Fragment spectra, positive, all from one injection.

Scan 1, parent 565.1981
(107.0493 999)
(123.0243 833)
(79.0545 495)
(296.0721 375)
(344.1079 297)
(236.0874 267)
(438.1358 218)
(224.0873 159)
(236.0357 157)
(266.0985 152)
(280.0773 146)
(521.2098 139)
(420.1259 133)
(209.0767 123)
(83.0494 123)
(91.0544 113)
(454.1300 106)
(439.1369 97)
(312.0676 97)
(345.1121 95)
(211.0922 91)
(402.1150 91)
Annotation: Neutral losses: CO2 to 521.2098. Fragments with one fitting formula: 107.0493 C7H7O+, 91.0544 C7H7+, 83.0494 C5H7O+, 79.0545 C6H7+. Observed at 3.9 min.

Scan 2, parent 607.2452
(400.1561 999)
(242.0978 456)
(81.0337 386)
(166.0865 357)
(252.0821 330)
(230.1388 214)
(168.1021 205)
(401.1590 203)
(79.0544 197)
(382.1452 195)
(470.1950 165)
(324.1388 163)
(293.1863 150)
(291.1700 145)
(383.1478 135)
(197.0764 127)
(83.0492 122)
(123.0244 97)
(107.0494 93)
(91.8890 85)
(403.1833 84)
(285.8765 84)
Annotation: Fragments with one fitting formula: 168.1021 C9H14NO2+, 166.0865 C9H12NO2+, 107.0494 C7H7O+, 83.0492 C5H7O+, 81.0337 C5H5O+, 79.0544 C6H7+. Tentative formulas, best first: C34H37F2N2O4S+ (97% of fragment height). Observed at 3.9 min.

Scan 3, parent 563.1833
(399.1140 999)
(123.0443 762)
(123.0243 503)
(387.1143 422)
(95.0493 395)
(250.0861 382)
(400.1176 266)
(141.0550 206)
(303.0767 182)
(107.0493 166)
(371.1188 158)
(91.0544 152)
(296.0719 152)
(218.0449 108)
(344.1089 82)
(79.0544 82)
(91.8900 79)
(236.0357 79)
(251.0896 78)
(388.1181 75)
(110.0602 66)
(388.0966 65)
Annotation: Fragments with one fitting formula: 141.0550 C7H9O3+, 123.0443 C7H7O2+, 110.0602 C6H8NO+, 107.0493 C7H7O+, 95.0493 C6H7O+, 91.0544 C7H7+, 79.0544 C6H7+. Commonly read as 91.0544 (benzyl or tropylium), though other structures fit. Observed at 3.9 min.

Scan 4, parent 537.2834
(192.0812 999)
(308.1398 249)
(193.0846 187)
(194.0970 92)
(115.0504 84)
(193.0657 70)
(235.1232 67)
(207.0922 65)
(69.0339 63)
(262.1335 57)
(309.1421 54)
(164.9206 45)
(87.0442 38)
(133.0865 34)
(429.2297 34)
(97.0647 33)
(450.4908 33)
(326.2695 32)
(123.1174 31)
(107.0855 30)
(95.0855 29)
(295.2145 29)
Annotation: Fragments with one fitting formula: 115.0504 C4H7N2O2+, 69.0339 C4H5O+. Observed at 3.9 min.

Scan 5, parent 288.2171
(90.9767 999)
(226.1802 573) "C13H24NO2+ loss of C2H6O2"
(220.9346 313)
(149.1327 312) "C11H17+"
(109.1014 304) "C8H13+"
(95.0856 258) "C7H11+"
(253.1803 229) "C15H25O3+ loss of H2O + NH3"
(83.0857 182) "C6H11+"
(97.0650 180) "C6H9O+"
(69.0703 168) "C5H9+"
(235.1693 163) "C15H23O2+ loss of 2 H2O + NH3"
(189.1645 154) "C14H21+ loss of CH9NO4"
(115.0758 150) "C6H11O2+"
(217.1591 143) "C15H21O+ loss of H9NO3"
(97.1013 115) "C7H13+"
(111.0806 104) "C7H11O+"
(107.0857 99) "C8H11+"
(123.0807 98) "C8H11O+"
(271.1906 95) "C15H27O4+ loss of NH3"
(225.1853 95) "C14H25O2+ loss of CH5NO2"
(217.1951 91)
(99.0441 83) "C5H7O2+"
Annotation: Ion formula C15H30NO4+; adduct and structure open. Observed at 4.0 min.

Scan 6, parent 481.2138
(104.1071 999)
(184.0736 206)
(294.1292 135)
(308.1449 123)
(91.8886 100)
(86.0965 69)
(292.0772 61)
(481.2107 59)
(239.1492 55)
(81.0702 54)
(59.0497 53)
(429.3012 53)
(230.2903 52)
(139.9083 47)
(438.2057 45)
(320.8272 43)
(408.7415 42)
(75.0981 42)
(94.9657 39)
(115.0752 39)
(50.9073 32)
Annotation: Fragments with one fitting formula: 104.1071 C5H14NO+, 86.0965 C5H12N+, 81.0702 C6H9+, 59.0497 C3H7O+. Commonly read as 104.1071 (choline), though other structures fit. Observed at 4.0 min.

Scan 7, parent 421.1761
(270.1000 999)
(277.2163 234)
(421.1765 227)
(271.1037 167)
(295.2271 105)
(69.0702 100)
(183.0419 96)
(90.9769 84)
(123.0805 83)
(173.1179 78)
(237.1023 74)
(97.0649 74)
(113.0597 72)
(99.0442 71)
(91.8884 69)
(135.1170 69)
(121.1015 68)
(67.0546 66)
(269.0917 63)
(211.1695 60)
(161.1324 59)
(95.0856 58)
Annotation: Fragments with one fitting formula: 173.1179 C9H17O3+, 161.1324 C12H17+, 135.1170 C10H15+, 123.0805 C8H11O+, 121.1015 C9H13+, 113.0597 C6H9O2+, 99.0442 C5H7O2+, 97.0649 C6H9O+, 95.0856 C7H11+, 69.0702 C5H9+, 67.0546 C5H7+. Observed at 4.0 min.

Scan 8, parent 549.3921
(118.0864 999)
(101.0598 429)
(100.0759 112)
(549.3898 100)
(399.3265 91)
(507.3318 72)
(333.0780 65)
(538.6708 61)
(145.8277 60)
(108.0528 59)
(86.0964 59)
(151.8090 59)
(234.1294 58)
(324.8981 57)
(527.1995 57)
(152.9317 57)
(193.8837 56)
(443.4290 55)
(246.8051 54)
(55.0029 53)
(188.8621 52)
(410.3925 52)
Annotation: Fragments with one fitting formula: 118.0864 C5H12NO2+, 101.0598 C5H9O2+, 100.0759 C5H10NO+, 86.0964 C5H12N+. Observed at 4.0 min.

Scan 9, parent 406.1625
(406.1628 999) "precursor"
(306.1467 364) "C18H21NNaO2+"
(289.1202 142) "C18H18NaO2+"
(288.1360 81) "C18H19NNaO+"
(307.1501 75)
(290.1236 32)
(308.1530 7)
Annotation: [M+Na]+ of C22H25NO5; best candidate, uncertain: Sacubitrilat, CC(CC(Cc1ccc(-c2ccccc2)cc1)NC(=O)CCC(=O)O)C(=O)O. Class: Benzene and substituted derivatives. Observed at 4.1 min.
Structure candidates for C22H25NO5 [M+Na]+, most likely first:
- Sacubitrilat, CC(CC(Cc1ccc(-c2ccccc2)cc1)NC(=O)CCC(=O)O)C(=O)O 66%
- other 34%

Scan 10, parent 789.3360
(406.1628 999) "C22H25NNaO5+"
(407.1662 262)
(306.1467 181) "C18H21NNaO2+"
(289.1202 54) "C18H18NaO2+"
(288.1358 38)
(307.1500 30)
Annotation: [2M+Na]+ of C22H25NO5; best candidate, uncertain: Sacubitrilat, CC(CC(Cc1ccc(-c2ccccc2)cc1)NC(=O)CCC(=O)O)C(=O)O. Another ion of the same compound would help confirm this. Observed at 4.1 min.

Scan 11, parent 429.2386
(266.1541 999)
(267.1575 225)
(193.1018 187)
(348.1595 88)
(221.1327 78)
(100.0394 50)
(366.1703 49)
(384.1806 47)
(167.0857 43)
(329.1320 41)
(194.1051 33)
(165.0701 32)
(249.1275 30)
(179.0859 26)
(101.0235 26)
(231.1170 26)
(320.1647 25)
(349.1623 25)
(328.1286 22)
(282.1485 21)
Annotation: Tentative formulas, best first: C24H33N2O5+ (81% of fragment height). If right, neutral C24H32N2O5, [M+H]+. Assuming C24H33N2O5+: fragment formulas: 384.1806 C22H26NO5+, 366.1703 C22H24NO4+, 348.1595 C22H22NO3+, 266.1541 C18H20NO+, 221.1327 C17H17+, 193.1018 C15H13+, 167.0857 C13H11+, 100.0394 C4H6NO2+. Observed at 4.1 min.

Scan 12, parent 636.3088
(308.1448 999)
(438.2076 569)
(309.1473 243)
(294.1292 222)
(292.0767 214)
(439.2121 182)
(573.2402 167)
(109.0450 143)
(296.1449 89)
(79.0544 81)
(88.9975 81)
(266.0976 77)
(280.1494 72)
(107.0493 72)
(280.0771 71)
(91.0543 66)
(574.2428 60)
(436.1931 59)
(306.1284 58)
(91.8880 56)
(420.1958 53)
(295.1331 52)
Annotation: Fragments with one fitting formula: 107.0493 C7H7O+, 91.0543 C7H7+, 79.0544 C6H7+. Observed at 4.3 min.

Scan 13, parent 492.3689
(118.0865 999) "C5H12NO2+"
(101.0598 362) "C5H9O2+"
(100.0758 129) "C5H10NO+"
(492.3691 112) "precursor"
(357.2797 49) "C24H37O2+"
(123.0808 48) "C8H11O+"
(119.0899 48)
(55.0548 42) "C4H7+"
(161.1325 41) "C12H17+"
(95.0854 35)
(97.0650 33)
(109.1013 31)
(149.1328 29)
(121.1013 28)
(222.0914 28)
(288.9231 24)
(365.9477 24)
(474.3587 23)
(461.1708 23)
(437.2330 22)
(346.9348 22)
(105.0698 21)
Annotation: C29H50NO5+; most likely C29H49NO5 as [M+H]+. No structure assigned. Class: Steroids and steroid derivatives. Observed at 4.3 min.
Structure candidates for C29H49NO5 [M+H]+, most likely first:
- CC(C)C(NC1CCC2(C)C(C1)CC(O)C1C2CCC2(C)C(C(C)CCC(=O)O)CCC12)C(=O)O 29%
- other 71%

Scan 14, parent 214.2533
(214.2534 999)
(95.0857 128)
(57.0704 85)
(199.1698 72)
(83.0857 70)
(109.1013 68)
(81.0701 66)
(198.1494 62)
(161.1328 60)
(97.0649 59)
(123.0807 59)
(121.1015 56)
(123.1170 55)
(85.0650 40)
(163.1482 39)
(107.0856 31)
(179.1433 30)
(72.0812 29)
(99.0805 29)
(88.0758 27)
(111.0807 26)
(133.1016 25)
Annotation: Ion formula probably C14H32N+. Observed at 4.4 min.

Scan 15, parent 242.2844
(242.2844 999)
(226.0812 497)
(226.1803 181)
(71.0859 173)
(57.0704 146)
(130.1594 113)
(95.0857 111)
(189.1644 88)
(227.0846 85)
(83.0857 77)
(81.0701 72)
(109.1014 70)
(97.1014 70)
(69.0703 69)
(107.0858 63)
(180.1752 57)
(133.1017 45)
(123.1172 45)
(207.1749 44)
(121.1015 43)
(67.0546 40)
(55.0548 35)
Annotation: Ion formula probably C16H36N+. Observed at 4.4 min.

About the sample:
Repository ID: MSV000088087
